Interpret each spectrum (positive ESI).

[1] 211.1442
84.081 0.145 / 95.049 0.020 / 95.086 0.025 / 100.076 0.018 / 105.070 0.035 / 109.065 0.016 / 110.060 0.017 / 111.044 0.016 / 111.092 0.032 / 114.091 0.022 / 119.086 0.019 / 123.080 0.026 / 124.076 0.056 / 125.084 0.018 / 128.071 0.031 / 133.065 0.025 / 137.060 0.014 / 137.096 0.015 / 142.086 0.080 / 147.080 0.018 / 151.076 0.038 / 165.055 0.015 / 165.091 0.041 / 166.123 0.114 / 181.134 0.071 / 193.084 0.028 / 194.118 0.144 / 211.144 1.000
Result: Composition C11H19N2O2+; not identified further. A better scan would help confirm this. Retention time: 3.7 min.
Assigned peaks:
211.144 = precursor
194.118 = C11H16NO2+ (loss of NH3)
181.134 = C10H17N2O+ (loss of CH2O)
166.123 = C10H16NO+ (loss of CH3NO)
165.091 = C10H13O2+ (loss of CH6N2)
151.076 = C9H11O2+ (loss of C2H8N2)
147.080 = C10H11O+ (loss of CH8N2O)
142.086 = C7H12NO2+ (loss of C4H7N)
137.096 = C9H13O+ (loss of C2H6N2O)
137.060 = C8H9O2+ (loss of C3H10N2)
133.065 = C9H9O+ (loss of C2H10N2O)
128.071 = C6H10NO2+ (loss of C5H9N)
124.076 = C7H10NO+ (loss of C4H9NO)
119.086 = C9H11+ (loss of C2H8N2O2)
114.091 = C6H12NO+ (loss of C5H7NO)
111.092 = C6H11N2+
111.044 = C6H7O2+
110.060 = C6H8NO+
109.065 = C7H9O+
105.070 = C8H9+
100.076 = C5H10NO+
95.086 = C7H11+
95.049 = C6H7O+
84.081 = C5H10N+

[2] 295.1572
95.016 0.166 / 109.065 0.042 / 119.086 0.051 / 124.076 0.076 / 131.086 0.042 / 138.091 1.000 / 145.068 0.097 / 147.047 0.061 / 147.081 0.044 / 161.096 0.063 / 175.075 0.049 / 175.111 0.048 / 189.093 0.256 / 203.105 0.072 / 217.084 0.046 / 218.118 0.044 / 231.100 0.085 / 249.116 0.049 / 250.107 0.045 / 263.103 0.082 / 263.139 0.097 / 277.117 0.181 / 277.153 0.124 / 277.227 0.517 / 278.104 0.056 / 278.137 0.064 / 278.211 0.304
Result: By mass alone: 138.091 C8H12NO+, 124.076 C7H10NO+, 119.086 C9H11+. No formula scored well. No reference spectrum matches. Retention time: 3.7 min.

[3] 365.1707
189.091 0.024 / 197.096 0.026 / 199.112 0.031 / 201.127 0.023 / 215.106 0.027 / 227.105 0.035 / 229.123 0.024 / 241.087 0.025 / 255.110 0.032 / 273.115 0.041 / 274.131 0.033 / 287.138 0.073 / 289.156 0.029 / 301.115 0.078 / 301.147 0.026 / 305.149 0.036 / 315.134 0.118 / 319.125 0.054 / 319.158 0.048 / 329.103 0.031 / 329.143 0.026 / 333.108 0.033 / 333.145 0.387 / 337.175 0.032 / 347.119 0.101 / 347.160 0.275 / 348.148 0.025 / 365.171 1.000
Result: Composition C18H25N2O6+; not identified further. A better scan would help confirm this. Retention time: 3.7 min.
Assigned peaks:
365.171 = precursor
347.160 = C18H23N2O5+ (loss of H2O)
333.145 = C17H21N2O5+ (loss of CH4O)
315.134 = C17H19N2O4+ (loss of CH6O2)
229.123 = C15H17O2+
215.106 = C14H15O2+
201.127 = C14H17O+
199.112 = C14H15O+
197.096 = C14H13O+
189.091 = C12H13O2+

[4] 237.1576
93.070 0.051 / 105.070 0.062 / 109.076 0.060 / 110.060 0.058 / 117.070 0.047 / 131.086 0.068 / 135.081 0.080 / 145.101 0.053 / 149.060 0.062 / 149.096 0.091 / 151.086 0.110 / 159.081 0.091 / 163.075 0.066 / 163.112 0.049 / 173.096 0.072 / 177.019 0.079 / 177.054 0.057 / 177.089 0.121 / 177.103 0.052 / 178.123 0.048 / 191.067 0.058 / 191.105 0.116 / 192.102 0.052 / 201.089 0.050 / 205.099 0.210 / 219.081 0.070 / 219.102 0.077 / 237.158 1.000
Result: By mass alone: 151.086 C8H11N2O+, 145.101 C11H13+. No formula scored well. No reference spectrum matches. Retention time: 4.1 min.

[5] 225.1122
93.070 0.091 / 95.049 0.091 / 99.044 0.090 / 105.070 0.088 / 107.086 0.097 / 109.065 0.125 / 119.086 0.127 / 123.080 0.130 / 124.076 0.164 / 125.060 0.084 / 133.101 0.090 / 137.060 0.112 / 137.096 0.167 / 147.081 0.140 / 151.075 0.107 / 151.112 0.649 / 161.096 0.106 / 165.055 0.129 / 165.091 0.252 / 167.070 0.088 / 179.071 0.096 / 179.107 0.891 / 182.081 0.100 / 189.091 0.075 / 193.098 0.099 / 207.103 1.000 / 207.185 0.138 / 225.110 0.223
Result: Composition C12H17O4+; not identified further. Retention time: 4.2 min.
Assigned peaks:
225.110 = precursor
189.091 = C12H13O2+ (loss of 2 H2O)
179.107 = C11H15O2+ (loss of CH2O2)
179.071 = C10H11O3+ (loss of C2H6O)
167.070 = C9H11O3+ (loss of C3H6O)
165.091 = C10H13O2+ (loss of C2H4O2)
165.055 = C9H9O3+ (loss of C3H8O)
161.096 = C11H13O+ (loss of CH2O2 + H2O)
151.112 = C10H15O+ (loss of C2H2O3)
151.075 = C9H11O2+ (loss of C3H6O2)
147.081 = C10H11O+ (loss of C2H6O3)
137.096 = C9H13O+ (loss of C3H4O3)
137.060 = C8H9O2+ (loss of C4H8O2)
133.101 = C10H13+ (loss of C2H4O4)
125.060 = C7H9O2+
119.086 = C9H11+
109.065 = C7H9O+
107.086 = C8H11+
105.070 = C8H9+
99.044 = C5H7O2+
95.049 = C6H7O+
93.070 = C7H9+

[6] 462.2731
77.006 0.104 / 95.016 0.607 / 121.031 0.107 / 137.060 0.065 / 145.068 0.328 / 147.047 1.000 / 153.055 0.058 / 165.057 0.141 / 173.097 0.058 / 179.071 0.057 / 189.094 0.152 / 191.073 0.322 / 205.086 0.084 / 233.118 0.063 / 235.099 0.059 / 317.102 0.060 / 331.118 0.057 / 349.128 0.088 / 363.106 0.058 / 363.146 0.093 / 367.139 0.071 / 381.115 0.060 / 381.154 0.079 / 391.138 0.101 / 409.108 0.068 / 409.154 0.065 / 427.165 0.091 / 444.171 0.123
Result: By mass alone: 153.055 C8H9O3+, 137.060 C8H9O2+. No formula scored well. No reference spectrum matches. Retention time: 4.4 min.

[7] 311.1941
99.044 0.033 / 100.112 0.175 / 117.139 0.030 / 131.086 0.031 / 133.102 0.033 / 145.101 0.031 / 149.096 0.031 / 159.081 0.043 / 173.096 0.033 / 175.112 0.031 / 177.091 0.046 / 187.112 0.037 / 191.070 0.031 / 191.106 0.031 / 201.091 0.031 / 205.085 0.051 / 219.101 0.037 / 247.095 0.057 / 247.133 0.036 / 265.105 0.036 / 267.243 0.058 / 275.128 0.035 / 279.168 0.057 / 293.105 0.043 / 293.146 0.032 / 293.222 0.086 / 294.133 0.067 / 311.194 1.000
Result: Losses from the precursor: CH4O to 279.168. By mass alone: 117.139 C6H17N2+, 100.112 C6H14N+, 99.044 C5H7O2+. No formula scored well. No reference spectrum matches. Retention time: 4.4 min.

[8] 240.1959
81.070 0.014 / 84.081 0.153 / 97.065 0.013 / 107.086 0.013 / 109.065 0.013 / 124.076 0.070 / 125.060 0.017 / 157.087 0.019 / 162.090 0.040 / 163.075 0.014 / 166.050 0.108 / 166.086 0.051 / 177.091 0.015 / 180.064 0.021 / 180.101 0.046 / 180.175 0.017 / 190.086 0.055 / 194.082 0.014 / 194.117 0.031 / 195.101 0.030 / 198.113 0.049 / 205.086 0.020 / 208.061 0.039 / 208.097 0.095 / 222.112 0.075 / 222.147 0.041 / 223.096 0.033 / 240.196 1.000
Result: Tentative composition C14H26NO2+. Retention time: 4.5 min.

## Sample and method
Source given for the study: environmental samples
MS platform: Q Exactive
Setting: dark incubation experiment
Material: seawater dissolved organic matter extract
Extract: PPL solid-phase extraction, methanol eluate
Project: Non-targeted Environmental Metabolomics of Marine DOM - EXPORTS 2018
